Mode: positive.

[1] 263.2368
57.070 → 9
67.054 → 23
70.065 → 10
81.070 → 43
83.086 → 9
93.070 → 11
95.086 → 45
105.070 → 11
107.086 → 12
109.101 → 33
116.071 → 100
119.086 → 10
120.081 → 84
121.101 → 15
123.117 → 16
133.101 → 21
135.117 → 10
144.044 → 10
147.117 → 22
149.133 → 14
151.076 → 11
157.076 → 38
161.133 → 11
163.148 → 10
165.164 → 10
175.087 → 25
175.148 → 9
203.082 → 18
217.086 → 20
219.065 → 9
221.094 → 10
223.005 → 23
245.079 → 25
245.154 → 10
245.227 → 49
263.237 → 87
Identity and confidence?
Mass differences fit H2O to 245.227. Fragments with one fitting formula: 147.117 C11H15+, 133.101 C10H13+, 123.117 C9H15+, 121.101 C9H13+, 109.101 C8H13+, 95.086 C7H11+, 81.070 C6H9+, 67.054 C5H7+. Elutes at 2.1 min.

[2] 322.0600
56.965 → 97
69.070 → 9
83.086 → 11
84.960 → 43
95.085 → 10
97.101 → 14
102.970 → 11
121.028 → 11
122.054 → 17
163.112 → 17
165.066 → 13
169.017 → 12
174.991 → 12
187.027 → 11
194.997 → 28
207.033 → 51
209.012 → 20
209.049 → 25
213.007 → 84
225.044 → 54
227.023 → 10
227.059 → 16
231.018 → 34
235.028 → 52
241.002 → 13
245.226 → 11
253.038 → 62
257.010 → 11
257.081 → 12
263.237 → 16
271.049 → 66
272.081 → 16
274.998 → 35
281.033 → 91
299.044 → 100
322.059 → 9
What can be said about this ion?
Probably not a sample metabolite as such: calcium adduct ion, CaC13H16NO6+. Confidence 0.72. Elutes at 2.0 min.

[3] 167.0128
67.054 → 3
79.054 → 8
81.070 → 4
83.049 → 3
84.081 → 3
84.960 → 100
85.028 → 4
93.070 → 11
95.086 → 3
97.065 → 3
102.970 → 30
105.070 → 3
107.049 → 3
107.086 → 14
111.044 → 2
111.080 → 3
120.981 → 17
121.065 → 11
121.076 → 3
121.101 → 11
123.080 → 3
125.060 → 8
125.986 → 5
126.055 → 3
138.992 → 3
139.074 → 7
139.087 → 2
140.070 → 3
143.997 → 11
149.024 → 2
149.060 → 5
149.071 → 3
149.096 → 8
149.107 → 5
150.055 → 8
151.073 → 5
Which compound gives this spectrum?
Probably not a sample metabolite as such: calcium adduct ion, CaC5H7N2O2+. This scan alone may not settle the call. Confidence 0.87. Elutes at 2.1 min.

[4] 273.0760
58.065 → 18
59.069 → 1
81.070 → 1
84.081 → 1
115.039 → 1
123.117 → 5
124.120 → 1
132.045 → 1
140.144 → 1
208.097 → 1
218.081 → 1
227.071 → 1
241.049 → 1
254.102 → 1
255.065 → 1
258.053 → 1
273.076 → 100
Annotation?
Fragment formulas: 255.065 C15H11O4+, 115.039 C5H7O3+. Best ion formula, uncertain: C15H13O5+. Elutes at 2.2 min.

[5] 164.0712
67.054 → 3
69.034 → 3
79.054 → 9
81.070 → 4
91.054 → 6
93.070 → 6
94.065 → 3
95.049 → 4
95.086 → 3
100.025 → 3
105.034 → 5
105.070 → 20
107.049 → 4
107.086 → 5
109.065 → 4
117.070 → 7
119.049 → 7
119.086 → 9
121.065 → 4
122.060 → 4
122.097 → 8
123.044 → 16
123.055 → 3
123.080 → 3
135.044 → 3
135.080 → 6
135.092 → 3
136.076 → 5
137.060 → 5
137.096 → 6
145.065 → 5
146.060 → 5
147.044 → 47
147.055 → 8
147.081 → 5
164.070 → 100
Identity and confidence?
Mass differences fit NH3 to 147.044, H2O to 146.060, HCN to 137.060, CH3NO to 119.049. Best ion formula, uncertain: C9H10NO2+. Confidence 0.78. Elutes at 2.0 min.

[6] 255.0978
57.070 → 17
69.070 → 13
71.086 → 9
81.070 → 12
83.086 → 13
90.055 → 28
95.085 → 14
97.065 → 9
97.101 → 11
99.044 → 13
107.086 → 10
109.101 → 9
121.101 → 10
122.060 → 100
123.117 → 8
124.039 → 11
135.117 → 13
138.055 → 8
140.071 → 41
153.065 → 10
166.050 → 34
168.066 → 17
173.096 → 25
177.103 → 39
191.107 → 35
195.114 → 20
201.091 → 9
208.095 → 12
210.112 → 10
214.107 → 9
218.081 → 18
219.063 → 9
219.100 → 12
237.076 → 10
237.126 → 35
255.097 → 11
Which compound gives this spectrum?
Best ion formula, uncertain: C11H15N2O5+. The call may need more than this one scan. Confidence 0.61. Elutes at 2.1 min.
Chance of each structure for C11H15N2O5 [M]+: Nicotinamide riboside, NC(=O)c1ccc[n+](C2OC(CO)C(O)C2O)c1, p=0.51; none of these, p=0.49

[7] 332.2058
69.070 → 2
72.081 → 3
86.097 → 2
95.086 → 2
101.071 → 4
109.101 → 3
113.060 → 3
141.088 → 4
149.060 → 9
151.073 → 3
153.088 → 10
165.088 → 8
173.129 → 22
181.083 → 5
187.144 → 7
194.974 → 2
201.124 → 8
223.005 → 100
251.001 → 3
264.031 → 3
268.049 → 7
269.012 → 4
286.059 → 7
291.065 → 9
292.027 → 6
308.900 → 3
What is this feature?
Best ion formula, uncertain: C16H30NO6+. This scan alone may not settle the call. Some main peaks are unassigned, so the spectrum may be mixed. Elutes at 2.2 min.

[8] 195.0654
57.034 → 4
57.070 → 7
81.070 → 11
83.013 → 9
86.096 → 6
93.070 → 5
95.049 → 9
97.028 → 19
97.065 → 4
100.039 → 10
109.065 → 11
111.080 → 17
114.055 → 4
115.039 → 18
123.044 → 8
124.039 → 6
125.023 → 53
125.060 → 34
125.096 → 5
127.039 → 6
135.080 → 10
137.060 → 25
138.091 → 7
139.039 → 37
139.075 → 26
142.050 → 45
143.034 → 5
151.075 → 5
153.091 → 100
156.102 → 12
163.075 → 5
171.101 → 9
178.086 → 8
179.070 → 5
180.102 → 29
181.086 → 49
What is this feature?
Mass differences fit C3H2O3 to 109.065. Main product ions: 139.075 C8H11O2+, 139.039 C7H7O3+, 137.060 C8H9O2+, 125.060 C7H9O2+, 125.023 C6H5O3+, 97.028 C5H5O2+. C10H11O4+; most likely C10H10O4 as [M+H]+. No structure assigned. Confidence 0.80. Elutes at 2.1 min.

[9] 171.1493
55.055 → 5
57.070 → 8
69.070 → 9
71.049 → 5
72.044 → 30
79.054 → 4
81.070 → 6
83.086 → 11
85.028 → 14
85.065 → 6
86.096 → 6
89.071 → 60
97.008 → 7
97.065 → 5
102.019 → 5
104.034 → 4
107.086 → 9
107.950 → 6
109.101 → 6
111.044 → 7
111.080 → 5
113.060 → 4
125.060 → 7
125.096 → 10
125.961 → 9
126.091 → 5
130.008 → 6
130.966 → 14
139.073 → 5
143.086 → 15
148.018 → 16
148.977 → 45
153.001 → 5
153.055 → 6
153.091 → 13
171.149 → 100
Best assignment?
Peaks explained: 89.071 C3H9N2O+, 72.044 C3H6NO+. [M+H]+ of C9H18N2O; a weak lead is 3-Cyclohexyl-1,1-dimethylurea, CN(C)C(=O)NC1CCCCC1 or something close to it. Elutes at 2.1 min.

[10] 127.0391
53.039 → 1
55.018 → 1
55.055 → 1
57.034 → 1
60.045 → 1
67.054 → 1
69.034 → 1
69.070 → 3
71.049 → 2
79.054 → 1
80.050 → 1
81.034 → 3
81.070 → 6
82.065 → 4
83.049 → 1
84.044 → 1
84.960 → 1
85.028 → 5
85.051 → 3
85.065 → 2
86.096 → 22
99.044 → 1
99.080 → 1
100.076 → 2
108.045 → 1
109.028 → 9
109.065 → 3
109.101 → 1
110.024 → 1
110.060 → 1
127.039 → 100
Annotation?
Mass differences fit H2O to 109.028, C2H2O to 85.028, CH2O2 to 81.034. Fragments with one fitting formula: 109.028 C6H5O2+, 99.044 C5H7O2+, 85.028 C4H5O2+, 81.034 C5H5O+, 71.049 C4H7O+, 67.054 C5H7+, 53.039 C4H5+. Elutes at 2.2 min.

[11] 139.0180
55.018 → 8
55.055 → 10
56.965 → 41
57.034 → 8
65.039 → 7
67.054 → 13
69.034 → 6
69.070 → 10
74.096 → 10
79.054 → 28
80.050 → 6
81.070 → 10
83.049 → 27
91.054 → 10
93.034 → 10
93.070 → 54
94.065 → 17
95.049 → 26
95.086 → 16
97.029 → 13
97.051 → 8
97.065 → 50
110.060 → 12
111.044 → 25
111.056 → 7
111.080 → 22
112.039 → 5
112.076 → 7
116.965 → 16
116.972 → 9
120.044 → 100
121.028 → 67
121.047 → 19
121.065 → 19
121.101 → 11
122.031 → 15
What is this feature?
Fragments with one fitting formula: 65.039 C5H5+. Elutes at 2.1 min.

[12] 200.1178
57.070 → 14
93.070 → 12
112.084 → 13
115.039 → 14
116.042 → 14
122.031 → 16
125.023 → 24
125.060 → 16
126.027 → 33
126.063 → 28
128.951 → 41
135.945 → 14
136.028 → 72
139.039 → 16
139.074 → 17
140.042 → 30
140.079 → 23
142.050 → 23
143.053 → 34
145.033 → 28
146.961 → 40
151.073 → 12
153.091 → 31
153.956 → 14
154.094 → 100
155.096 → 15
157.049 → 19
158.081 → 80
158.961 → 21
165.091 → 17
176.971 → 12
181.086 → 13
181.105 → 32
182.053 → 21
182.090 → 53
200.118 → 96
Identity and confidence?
Fragments with one fitting formula: 93.070 C7H9+, 57.070 C4H9+. Elutes at 2.2 min.

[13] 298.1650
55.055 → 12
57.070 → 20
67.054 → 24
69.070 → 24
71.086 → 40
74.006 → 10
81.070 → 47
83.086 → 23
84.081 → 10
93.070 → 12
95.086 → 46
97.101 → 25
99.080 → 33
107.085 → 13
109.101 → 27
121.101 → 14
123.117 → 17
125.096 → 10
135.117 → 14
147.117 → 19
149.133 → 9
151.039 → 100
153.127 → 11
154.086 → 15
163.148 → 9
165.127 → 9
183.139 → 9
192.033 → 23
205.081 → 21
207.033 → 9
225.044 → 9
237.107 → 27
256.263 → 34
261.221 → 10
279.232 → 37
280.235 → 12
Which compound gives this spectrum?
Mass differences fit C8H13NO5 to 95.086. Main product ions: 151.039 C8H7O3+, 109.101 C8H13+, 99.080 C6H11O+, 95.086 C7H11+, 81.070 C6H9+, 71.086 C5H11+. C15H24NO5+; most likely C15H20O5 as [M+NH4]+. No structure assigned. Confidence 0.79. Elutes at 2.2 min.

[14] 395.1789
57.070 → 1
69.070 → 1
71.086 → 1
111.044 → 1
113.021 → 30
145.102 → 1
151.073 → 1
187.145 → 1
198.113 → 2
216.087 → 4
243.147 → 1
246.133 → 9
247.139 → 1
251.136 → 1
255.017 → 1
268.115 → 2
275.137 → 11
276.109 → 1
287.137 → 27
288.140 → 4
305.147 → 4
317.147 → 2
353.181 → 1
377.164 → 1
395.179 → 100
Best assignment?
Fragment formulas: 287.137 C14H20N2NaO3+, 275.137 C13H20N2NaO3+, 113.021 C3H6NaO3+. Best ion formula, uncertain: C17H28N2NaO7+. Confidence 0.68. Elutes at 2.0 min.

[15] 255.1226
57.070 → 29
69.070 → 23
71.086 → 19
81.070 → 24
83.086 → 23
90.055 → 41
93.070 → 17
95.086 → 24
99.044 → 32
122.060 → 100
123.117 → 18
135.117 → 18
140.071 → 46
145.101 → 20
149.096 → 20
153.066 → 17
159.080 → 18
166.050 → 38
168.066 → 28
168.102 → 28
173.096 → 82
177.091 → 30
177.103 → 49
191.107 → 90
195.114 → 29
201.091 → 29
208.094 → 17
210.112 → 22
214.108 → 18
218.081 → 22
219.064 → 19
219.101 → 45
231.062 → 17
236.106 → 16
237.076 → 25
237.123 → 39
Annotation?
Mass differences fit 2 H2O to 219.101, 3 H2O to 201.091, CH2O2 + H2O to 191.107, C6H10O5 to 93.070. Ion formula C13H19O5+; adduct and structure open. Another ion of the same compound would help confirm this. Confidence 0.97. Elutes at 2.1 min.

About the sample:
Species: Alternaria
Instrument: Q Exactive
Extract: ethyl acetate
Time: 3 weeks
Method: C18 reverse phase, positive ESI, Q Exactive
Material: fungal culture extract
Study: Chemical and Genetic Fungal Diversity
Accession: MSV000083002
